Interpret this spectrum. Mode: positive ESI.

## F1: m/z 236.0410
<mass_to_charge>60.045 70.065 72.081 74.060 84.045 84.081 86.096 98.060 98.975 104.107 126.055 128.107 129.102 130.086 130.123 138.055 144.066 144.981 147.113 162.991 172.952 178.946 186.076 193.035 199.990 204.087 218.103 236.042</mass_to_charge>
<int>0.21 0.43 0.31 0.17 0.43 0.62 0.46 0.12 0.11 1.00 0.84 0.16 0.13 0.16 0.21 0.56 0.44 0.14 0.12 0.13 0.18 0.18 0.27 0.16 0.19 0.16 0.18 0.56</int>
<assignment>"C2H6NO+" "C4H8N+" "C4H10N+" "C3H8NO+" "C4H6NO+" "C5H10N+" "C5H12N+" "C5H8NO+" "" "" "C6H8NO2+" "" "" "" "" "" "" "" "" "C5H4KN2O2+" "" "" "" "C5H11KN2NaO2+" "" "" "" "precursor"</assignment>
Which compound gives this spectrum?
Ion formula probably C6H12KN3NaO3+. Another ion of the same compound would help confirm this. Confidence 0.53. Elutes at 0.3 min.
